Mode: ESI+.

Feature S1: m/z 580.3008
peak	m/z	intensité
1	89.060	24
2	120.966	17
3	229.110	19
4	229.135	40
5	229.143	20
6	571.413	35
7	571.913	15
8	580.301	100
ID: Tentative composition C28H48NNaO8P+. CE 30.

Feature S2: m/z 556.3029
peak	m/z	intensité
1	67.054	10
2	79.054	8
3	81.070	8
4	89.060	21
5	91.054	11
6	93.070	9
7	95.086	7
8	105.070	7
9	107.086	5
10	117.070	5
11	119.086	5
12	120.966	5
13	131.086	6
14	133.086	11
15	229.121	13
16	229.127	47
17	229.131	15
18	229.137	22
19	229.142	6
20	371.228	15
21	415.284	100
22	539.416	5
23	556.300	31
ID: Tentative composition C28H47NO8P+. CE 30.
Peak assignments: 67.054: C5H7+; 79.054: C6H7+; 81.070: C6H9+; 91.054: C7H7+; 93.070: C7H9+; 95.086: C7H11+; 105.070: C8H9+; 107.086: C8H11+; 117.070: C9H9+; 119.086: C9H11+; 131.086: C10H11+; 415.284: C26H39O4+; 556.300: C28H47NO8P+ precursor

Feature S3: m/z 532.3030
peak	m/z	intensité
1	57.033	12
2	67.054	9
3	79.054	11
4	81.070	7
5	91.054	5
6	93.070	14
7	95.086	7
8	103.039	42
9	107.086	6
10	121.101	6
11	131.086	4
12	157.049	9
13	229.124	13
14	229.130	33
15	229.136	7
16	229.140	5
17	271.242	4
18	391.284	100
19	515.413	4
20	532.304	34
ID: Tentative composition C26H47NO8P+. CE 30.
Peak assignments: 57.033: C3H5O+; 67.054: C5H7+; 79.054: C6H7+; 81.070: C6H9+; 91.054: C7H7+; 93.070: C7H9+; 95.086: C7H11+; 103.039: C4H7O3+; 107.086: C8H11+; 121.101: C9H13+; 157.049: C7H9O4+; 271.242: C20H31+; 391.284: C24H39O4+; 532.304: C26H47NO8P+ precursor

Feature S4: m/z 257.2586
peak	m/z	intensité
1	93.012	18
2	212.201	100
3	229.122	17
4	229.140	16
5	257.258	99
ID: Ion C15H33N2O+, likely [M+H]+ of C15H32N2O; structure open. Estimated probability 0.79. CE 30.
Structure candidates for C15H32N2O [M+H]+, most likely first: N-[3-(dimethylamino)propyl]decanamide, CCCCCCCCCC(=O)NCCCN(C)C 0.14; pemerid, CN(C)CCCOC1CC(C)(C)N(C)C(C)(C)C1 0.05; N-[2-(dimethylamino)ethyl]undecanamide, CCCCCCCCCCC(=O)NCCN(C)C 0.05; other 0.76
Peak assignments: 212.201: C13H26NO+ loss of C2H7N; 257.258: C15H33N2O+ precursor

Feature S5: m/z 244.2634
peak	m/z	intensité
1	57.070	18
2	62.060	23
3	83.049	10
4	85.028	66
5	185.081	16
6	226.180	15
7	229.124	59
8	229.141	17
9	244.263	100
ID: Tentative composition C15H34NO+. CE 30.

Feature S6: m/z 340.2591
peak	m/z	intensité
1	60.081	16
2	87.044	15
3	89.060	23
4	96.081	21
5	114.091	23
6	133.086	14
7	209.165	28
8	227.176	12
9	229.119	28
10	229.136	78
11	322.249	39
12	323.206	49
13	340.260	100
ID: Tentative composition C18H34N3O3+. Estimated probability 0.81. CE 30.
Structure candidates, most likely first: O=C1CCCCCNC(=O)CCCCCNC(=O)CCCCCN1 as [M+H]+ 0.44; 6-[6-(6-aminohexanoylamino)hexanoylamino]hexanoic acid, NCCCCCC(=O)NCCCCCC(=O)NCCCCCC(=O)O as [M+H-H2O]+ 0.05; 5-[4,6-bis(5-hydroxypentyl)-1,3,5-triazin-2-yl]pentan-1-ol, OCCCCCc1nc(CCCCCO)nc(CCCCCO)n1 as [M+H]+ 0.03; other 0.48
Peak assignments: 60.081: C3H10N+; 87.044: C4H7O2+; 96.081: C6H10N+; 114.091: C6H12NO+; 209.165: C12H21N2O+; 227.176: C12H23N2O2+; 322.249: C18H32N3O2+ loss of H2O; 340.260: C18H34N3O3+ precursor

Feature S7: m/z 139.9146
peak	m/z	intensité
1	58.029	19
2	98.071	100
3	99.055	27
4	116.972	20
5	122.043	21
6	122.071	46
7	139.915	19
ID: Formula: undetermined. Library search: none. CE 30.

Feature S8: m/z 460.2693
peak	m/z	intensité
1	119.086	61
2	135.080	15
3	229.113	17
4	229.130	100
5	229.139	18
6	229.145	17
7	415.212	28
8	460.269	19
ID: Losses from the precursor: C2H7N to 415.212. By mass alone: 135.080 C9H11O+, 119.086 C9H11+. Formula: undetermined. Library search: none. CE 30.

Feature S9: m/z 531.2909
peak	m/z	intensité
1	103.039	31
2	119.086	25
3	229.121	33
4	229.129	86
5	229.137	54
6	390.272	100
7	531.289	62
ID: Composition C26H45NO8P+; not identified further. What was isolated is the M+1 isotope of that ion. CE 30.

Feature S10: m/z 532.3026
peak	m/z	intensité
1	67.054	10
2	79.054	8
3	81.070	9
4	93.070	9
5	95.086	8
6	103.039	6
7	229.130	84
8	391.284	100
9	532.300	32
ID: Tentative composition C26H47NO8P+. CE 30.
Peak assignments: 67.054: C5H7+; 79.054: C6H7+; 81.070: C6H9+; 93.070: C7H9+; 95.086: C7H11+; 103.039: C4H7O3+; 391.284: C24H39O4+; 532.300: C26H47NO8P+ precursor

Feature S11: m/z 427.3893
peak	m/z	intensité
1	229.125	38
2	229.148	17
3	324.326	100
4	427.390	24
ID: Ion C25H51N2O3+, likely [M+H]+ of C25H50N2O3; structure open. Estimated probability 0.78. CE 30.
Structure candidates for C25H50N2O3 [M+H]+, most likely first: carboxymethyl-dimethyl-[3-(octadecanoylamino)propyl]azanium, CCCCCCCCCCCCCCCCCC(=O)NCCC[N+](C)(C)CC(=O)[O-] 0.40; CC(C)CCCCCCCCCCCCCCC(=O)NCCC[N+](C)(C)CC(=O)[O-] 0.06; other 0.54
Peak assignments: 324.326: C21H42NO+; 427.390: C25H51N2O3+ precursor

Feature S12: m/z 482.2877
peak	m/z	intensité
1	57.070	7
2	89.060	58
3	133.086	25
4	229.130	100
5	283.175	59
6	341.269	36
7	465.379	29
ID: A weak lead: PE 17:0, C22H44NO8P, [M+H]+. This ion alone may not settle the call. Estimated probability 0.62. CE 30.
Peak assignments: 57.070: C4H9+; 89.060: C4H9O2+; 133.086: C6H13O3+; 341.269: C20H37O4+

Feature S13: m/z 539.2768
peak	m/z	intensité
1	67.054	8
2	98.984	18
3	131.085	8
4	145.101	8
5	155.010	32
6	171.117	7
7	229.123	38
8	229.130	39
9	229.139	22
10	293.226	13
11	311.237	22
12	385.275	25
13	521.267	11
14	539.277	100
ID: Losses from the precursor: H2O to 521.267. By mass alone: 171.117 C13H15+, 145.101 C11H13+, 131.085 C10H11+, 67.054 C5H7+. Formula: undetermined. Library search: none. CE 30.

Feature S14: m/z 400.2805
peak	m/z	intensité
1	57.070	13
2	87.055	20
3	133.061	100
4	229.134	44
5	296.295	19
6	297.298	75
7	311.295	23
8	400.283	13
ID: By mass alone: 87.055 C3H7N2O+, 57.070 C4H9+. Formula: undetermined. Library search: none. CE 30.

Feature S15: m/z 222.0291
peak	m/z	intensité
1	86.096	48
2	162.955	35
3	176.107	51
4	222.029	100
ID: Composition C5H14KNO4P+; not identified further. This ion alone may not settle the call. Estimated probability 0.96. CE 30.
Peak assignments: 86.096: C5H12N+; 162.955: C2H5KO4P+ loss of C3H9N; 222.029: C5H14KNO4P+ precursor

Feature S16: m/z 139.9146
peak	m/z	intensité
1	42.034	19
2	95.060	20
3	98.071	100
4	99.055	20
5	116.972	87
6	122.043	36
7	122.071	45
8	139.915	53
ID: Formula: undetermined. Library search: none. CE 30.

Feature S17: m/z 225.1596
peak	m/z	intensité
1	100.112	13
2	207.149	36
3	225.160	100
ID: Ion C12H21N2O2+, likely [M+H]+ of C12H20N2O2; structure open. This scan alone may not settle the call. Estimated probability 0.83. CE 30.
Peak assignments: 100.112: C6H14N+; 207.149: C12H19N2O+ loss of H2O; 225.160: C12H21N2O2+ precursor

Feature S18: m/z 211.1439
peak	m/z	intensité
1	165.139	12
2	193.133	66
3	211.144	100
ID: [M+H]+ of C11H18N2O2; best candidate, uncertain: 8-(1H-imidazol-5-yl)octanoic acid, O=C(O)CCCCCCCc1cnc[nH]1. Estimated probability 0.54. CE 30.
Structure candidates for C11H18N2O2 [M+H]+, most likely first: 8-(1H-imidazol-5-yl)octanoic acid, O=C(O)CCCCCCCc1cnc[nH]1 0.54; other 0.46
Peak assignments: 165.139: C10H17N2+ loss of CH2O2; 193.133: C11H17N2O+ loss of H2O; 211.144: C11H19N2O2+ precursor

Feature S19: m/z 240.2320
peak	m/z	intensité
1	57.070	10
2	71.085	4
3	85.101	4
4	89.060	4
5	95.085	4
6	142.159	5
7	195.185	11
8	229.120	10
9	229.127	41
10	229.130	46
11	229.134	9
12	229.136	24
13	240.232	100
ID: By mass alone: 142.159 C9H20N+, 95.085 C7H11+, 85.101 C6H13+, 71.085 C5H11+, 57.070 C4H9+. Formula: undetermined. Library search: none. CE 30.
